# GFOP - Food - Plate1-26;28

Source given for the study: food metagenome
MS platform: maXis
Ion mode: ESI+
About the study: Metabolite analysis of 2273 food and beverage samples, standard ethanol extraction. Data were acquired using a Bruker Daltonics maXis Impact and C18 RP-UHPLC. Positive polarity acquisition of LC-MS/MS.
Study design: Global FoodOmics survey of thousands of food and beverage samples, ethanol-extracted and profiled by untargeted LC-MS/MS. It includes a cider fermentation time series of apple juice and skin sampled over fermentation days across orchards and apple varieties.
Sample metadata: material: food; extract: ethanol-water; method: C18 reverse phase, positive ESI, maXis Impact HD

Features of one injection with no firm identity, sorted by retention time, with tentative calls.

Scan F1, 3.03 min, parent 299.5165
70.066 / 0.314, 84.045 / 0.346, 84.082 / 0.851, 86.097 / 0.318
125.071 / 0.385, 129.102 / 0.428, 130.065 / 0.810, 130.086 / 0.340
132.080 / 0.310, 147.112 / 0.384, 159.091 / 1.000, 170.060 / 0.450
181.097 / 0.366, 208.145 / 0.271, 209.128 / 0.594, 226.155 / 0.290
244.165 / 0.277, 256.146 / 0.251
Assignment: By mass alone: 86.097 C5H12N+, 84.082 C5H10N+, 84.045 C4H6NO+, 70.066 C4H8N+. Possible markers: 86.097 (leucine or isoleucine immonium), 84.082 (lysine or pipecolate immonium), 84.045 (glutamate or glutamine fragment). Formula: undetermined. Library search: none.

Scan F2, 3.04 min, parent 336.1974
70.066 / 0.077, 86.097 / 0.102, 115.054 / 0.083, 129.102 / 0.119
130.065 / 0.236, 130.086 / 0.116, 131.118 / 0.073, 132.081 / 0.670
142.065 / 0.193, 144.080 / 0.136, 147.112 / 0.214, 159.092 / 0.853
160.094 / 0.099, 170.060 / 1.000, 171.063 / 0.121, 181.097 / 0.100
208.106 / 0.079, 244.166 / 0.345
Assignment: By mass alone: 144.080 C10H10N+, 142.065 C10H8N+, 132.081 C9H10N+, 130.065 C9H8N+, 115.054 C9H7+, 86.097 C5H12N+. Possible markers: 130.065 (indole methylene). Formula: undetermined. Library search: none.

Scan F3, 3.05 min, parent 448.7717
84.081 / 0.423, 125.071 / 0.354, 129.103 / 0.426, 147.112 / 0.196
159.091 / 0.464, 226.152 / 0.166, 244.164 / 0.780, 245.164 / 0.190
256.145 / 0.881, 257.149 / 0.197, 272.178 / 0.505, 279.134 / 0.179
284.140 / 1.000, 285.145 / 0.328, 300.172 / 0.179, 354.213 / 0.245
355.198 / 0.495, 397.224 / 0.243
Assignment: By mass alone: 147.112 C6H15N2O2+, 84.081 C5H10N+. Possible markers: 84.081 (lysine or pipecolate immonium). Formula: undetermined. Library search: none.

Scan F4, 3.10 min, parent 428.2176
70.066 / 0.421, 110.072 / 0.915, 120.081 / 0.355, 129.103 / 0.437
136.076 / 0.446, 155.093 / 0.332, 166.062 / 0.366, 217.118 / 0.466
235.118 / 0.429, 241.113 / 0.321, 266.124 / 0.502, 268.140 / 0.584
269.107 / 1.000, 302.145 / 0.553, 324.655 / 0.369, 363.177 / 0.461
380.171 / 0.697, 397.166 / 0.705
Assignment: By mass alone: 120.081 C8H10N+, 70.066 C4H8N+. Possible markers: 120.081 (phenylalanine immonium), 70.066 (proline immonium). Formula: undetermined. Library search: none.

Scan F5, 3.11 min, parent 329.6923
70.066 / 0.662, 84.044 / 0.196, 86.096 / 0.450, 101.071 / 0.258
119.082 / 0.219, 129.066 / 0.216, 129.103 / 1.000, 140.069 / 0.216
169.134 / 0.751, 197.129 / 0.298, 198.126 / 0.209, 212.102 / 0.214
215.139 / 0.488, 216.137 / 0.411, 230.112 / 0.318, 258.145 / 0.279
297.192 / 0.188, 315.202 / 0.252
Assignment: By mass alone: 129.103 C6H13N2O+, 101.071 C4H9N2O+, 86.096 C5H12N+, 84.044 C4H6NO+, 70.066 C4H8N+. Possible markers: 86.096 (leucine or isoleucine immonium), 84.044 (glutamate or glutamine fragment), 70.066 (proline immonium). Formula: undetermined. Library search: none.

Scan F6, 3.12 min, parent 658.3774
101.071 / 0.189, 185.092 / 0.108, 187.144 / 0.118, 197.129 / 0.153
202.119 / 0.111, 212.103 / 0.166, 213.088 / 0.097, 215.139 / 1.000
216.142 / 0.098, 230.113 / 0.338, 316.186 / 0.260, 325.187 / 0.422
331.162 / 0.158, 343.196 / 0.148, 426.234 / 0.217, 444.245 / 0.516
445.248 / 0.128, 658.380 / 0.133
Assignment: By mass alone: 101.071 C4H9N2O+. Formula: undetermined. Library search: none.

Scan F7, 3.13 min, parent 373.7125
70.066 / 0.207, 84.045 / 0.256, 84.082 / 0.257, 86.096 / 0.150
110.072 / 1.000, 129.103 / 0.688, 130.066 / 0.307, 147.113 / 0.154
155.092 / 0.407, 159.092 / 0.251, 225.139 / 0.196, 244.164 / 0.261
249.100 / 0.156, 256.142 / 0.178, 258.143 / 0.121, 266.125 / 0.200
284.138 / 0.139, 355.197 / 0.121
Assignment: By mass alone: 159.092 C10H11N2+, 130.066 C9H8N+, 129.103 C6H13N2O+, 86.096 C5H12N+, 84.045 C4H6NO+. Possible markers: 159.092 (tryptophan immonium), 130.066 (indole methylene), 84.045 (glutamate or glutamine fragment). Formula: undetermined. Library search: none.

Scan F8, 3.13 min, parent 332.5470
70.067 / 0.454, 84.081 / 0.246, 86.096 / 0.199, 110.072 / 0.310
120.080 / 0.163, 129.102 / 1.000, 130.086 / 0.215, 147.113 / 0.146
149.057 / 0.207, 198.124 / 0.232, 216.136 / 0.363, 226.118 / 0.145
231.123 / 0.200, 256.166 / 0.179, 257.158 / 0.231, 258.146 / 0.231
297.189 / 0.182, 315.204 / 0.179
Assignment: By mass alone: 120.080 C8H10N+, 86.096 C5H12N+, 84.081 C5H10N+. Possible markers: 120.080 (phenylalanine immonium), 86.096 (leucine or isoleucine immonium), 84.081 (lysine or pipecolate immonium). Formula: undetermined. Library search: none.

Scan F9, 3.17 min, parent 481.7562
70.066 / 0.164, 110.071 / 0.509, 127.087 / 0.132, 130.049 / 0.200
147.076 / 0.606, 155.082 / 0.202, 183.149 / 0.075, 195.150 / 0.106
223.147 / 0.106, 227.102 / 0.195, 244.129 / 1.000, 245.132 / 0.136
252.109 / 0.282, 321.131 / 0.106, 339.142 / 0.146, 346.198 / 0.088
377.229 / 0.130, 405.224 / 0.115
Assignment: By mass alone: 130.049 C5H8NO3+, 70.066 C4H8N+. Possible markers: 70.066 (proline immonium). Formula: undetermined. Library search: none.

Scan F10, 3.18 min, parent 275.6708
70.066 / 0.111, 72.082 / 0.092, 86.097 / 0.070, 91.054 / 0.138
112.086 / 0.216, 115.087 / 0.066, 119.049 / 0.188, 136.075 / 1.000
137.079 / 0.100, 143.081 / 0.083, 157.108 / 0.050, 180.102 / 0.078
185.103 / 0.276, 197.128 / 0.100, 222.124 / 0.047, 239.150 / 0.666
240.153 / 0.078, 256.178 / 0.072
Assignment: By mass alone: 72.082 C4H10N+, 70.066 C4H8N+. Formula: undetermined. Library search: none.

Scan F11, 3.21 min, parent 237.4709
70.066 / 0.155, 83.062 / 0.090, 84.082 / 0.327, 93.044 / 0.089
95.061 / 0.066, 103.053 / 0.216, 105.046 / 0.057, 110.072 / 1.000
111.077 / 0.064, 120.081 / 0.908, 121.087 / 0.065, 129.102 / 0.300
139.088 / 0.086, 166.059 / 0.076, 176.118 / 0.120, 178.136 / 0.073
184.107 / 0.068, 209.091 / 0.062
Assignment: Formula: undetermined. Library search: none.

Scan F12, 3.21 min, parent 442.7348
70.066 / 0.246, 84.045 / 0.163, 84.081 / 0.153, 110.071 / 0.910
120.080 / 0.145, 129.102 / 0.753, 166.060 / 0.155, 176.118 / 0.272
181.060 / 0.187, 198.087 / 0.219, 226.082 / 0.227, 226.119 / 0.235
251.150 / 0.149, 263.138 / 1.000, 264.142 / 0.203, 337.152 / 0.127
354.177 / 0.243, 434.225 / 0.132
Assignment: By mass alone: 120.080 C8H10N+, 84.081 C5H10N+, 84.045 C4H6NO+. Possible markers: 84.081 (lysine or pipecolate immonium), 84.045 (glutamate or glutamine fragment). Formula: undetermined. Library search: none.

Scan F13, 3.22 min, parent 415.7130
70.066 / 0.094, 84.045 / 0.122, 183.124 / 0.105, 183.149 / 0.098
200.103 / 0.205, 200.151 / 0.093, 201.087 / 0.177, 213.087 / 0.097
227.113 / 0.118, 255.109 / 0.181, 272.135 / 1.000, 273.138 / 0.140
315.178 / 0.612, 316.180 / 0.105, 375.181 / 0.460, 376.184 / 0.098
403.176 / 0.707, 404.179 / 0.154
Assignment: By mass alone: 84.045 C4H6NO+. Formula: undetermined. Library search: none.

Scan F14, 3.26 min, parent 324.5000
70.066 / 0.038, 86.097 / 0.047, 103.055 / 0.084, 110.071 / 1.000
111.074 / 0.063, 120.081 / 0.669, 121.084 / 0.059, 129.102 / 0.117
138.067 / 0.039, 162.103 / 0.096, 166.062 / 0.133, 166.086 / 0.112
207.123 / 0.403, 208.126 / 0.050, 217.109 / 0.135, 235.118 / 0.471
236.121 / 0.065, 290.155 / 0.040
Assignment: By mass alone: 120.081 C8H10N+, 103.055 C8H7+. Possible markers: 120.081 (phenylalanine immonium). Formula: undetermined. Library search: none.

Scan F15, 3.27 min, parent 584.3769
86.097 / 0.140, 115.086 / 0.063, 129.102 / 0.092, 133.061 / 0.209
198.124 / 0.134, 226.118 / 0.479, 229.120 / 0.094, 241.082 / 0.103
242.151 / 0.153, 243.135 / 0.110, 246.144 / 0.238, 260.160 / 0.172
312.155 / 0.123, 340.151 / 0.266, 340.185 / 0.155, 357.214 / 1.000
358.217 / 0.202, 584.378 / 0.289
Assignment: By mass alone: 115.086 C5H11N2O+, 86.097 C5H12N+. Formula: undetermined. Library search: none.

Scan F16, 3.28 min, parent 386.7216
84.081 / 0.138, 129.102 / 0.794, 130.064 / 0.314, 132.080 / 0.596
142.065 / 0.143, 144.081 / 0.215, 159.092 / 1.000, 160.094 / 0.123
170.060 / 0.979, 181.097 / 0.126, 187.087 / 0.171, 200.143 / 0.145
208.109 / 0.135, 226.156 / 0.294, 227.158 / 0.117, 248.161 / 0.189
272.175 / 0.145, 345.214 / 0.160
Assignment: By mass alone: 144.081 C10H10N+, 142.065 C10H8N+, 132.080 C9H10N+, 84.081 C5H10N+. Formula: undetermined. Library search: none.

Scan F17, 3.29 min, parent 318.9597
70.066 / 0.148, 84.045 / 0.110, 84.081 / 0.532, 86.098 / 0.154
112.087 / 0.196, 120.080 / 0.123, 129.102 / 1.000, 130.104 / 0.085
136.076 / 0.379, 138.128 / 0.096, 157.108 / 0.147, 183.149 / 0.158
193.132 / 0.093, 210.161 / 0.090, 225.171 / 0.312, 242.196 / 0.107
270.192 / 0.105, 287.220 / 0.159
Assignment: By mass alone: 84.081 C5H10N+, 84.045 C4H6NO+, 70.066 C4H8N+. Possible markers: 84.081 (lysine or pipecolate immonium). Formula: undetermined. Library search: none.

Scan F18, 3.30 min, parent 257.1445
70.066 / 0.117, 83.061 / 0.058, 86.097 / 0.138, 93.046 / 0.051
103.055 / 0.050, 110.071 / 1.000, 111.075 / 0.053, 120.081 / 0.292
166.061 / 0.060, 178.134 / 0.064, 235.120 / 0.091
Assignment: By mass alone: 120.081 C8H10N+, 86.097 C5H12N+, 83.061 C4H7N2+. Possible markers: 120.081 (phenylalanine immonium). Formula: undetermined. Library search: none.

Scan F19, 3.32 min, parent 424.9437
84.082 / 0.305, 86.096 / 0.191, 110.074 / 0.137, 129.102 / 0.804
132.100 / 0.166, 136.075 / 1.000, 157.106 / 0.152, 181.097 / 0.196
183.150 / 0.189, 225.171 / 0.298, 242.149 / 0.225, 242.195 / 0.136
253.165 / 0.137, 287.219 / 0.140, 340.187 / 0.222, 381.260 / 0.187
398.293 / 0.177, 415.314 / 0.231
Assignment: By mass alone: 86.096 C5H12N+. Possible markers: 86.096 (leucine or isoleucine immonium). Formula: undetermined. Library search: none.

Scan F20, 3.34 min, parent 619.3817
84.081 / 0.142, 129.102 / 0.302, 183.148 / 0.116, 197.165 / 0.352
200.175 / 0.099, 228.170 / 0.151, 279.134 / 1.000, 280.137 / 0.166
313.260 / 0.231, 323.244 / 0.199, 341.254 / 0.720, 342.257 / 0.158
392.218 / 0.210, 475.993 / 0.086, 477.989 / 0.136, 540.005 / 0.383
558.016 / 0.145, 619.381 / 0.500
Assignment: Likely formula C31H50N6O7 ([M+H]+, ion C31H51N6O7+).
Peak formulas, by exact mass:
619.381 C31H51N6O7+ (precursor)
392.218 C20H30N3O5+
341.254 C17H33N4O3+
313.260 C16H33N4O2+
228.170 C11H22N3O2+
200.175 C10H22N3O+
197.165 C11H21N2O+
183.148 C10H19N2O+
129.102 C6H13N2O+
84.081 C5H10N+
Candidates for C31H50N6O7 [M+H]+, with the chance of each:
CCC(C)C(NC(=O)C(NC(=O)C(N)CCCCN)C(C)C)C(=O)N1CCCC1C(=O)NC(Cc1ccc(O)cc1)C(=O)O, p=0.35
CC(C)CC(NC(=O)C(N)CCCCN)C(=O)NC(C(=O)N1CCCC1C(=O)NC(Cc1ccc(O)cc1)C(=O)O)C(C)C (in silico), p=0.06
none of these, p=0.59

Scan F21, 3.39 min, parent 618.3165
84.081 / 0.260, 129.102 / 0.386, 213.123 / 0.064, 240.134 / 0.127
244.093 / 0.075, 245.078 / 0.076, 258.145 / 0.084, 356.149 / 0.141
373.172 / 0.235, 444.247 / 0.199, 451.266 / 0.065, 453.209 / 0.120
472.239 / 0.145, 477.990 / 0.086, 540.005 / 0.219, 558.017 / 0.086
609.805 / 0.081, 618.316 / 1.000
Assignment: By mass alone: 84.081 C5H10N+. Possible markers: 84.081 (lysine or pipecolate immonium). Formula: undetermined. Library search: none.

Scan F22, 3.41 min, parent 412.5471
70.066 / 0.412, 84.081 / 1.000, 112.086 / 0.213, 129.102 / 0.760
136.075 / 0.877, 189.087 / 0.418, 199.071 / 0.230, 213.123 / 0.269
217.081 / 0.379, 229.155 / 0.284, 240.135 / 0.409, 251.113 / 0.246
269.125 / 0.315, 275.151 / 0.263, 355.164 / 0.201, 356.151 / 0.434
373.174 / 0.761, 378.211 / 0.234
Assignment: By mass alone: 84.081 C5H10N+. Possible markers: 84.081 (lysine or pipecolate immonium). Formula: undetermined. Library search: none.

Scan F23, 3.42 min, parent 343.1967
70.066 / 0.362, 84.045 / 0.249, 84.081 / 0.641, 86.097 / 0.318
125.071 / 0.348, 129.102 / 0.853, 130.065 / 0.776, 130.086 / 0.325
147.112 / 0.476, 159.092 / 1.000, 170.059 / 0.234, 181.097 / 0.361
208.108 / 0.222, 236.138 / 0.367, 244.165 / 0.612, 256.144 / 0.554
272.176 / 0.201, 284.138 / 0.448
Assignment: Ion formula probably C15H27N4O5+. This spectrum alone may not be enough to confirm it.
Peak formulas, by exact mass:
284.138 C13H20N2O5+•
244.165 C11H22N3O3+ (C4H5NO2 lost)
236.138 C12H18N3O2+ (C3H9NO3 lost)
208.108 C10H14N3O2+ (C5H13NO3 lost)
181.097 C9H13N2O2+ (C6H14N2O3 lost)
170.059 C11H8NO+ (C4H19N3O4 lost)
159.092 C10H11N2+ (C5H16N2O5 lost)
147.112 C6H15N2O2+ (C9H12N2O3 lost)
130.086 C6H12NO2+
130.065 C9H8N+
129.102 C6H13N2O+
125.071 C6H9N2O+
86.097 C5H12N+
84.081 C5H10N+
84.045 C4H6NO+
70.066 C4H8N+
Candidates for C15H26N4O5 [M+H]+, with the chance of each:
Leu-Asn-Pro, CC(C)CC(N)C(=O)NC(CC(N)=O)C(=O)N1CCCC1C(=O)O, p=0.12
none of these, p=0.88

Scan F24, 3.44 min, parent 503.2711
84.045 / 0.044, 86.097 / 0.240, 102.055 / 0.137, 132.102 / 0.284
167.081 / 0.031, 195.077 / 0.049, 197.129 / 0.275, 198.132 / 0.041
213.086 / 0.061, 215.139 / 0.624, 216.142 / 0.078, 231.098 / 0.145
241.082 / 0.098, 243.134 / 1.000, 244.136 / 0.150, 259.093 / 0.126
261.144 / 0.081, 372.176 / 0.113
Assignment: Tentatively CC(C)CC(N)C(=O)NC(CCC(=O)O)C(=O)NC(CCC(=O)O)C(=O)NC(CC(C)C)C(=O)O or a related isomer (C22H38N4O9, [M+H]+). Class: Polypeptides.
Peak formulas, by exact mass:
372.176 C16H26N3O7+ (C6H13NO2 lost)
261.144 C11H21N2O5+
259.093 C10H15N2O6+
243.134 C11H19N2O4+
241.082 C10H13N2O5+
231.098 C9H15N2O5+
215.139 C10H19N2O3+
213.086 C9H13N2O4+
197.129 C10H17N2O2+
195.077 C9H11N2O3+
132.102 C6H14NO2+
102.055 C4H8NO2+
86.097 C5H12N+
84.045 C4H6NO+
Candidates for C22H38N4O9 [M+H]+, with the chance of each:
CC(C)CC(N)C(=O)NC(CCC(=O)O)C(=O)NC(CCC(=O)O)C(=O)NC(CC(C)C)C(=O)O, p=0.34
none of these, p=0.66

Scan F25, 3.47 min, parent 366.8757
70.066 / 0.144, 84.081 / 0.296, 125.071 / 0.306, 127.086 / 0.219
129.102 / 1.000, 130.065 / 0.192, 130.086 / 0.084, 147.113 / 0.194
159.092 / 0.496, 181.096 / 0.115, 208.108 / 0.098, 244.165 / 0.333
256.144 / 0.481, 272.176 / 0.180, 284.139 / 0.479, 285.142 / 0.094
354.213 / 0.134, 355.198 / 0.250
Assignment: By mass alone: 159.092 C10H11N2+, 130.065 C9H8N+, 84.081 C5H10N+, 70.066 C4H8N+. Possible markers: 159.092 (tryptophan immonium), 130.065 (indole methylene), 84.081 (lysine or pipecolate immonium). Formula: undetermined. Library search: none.
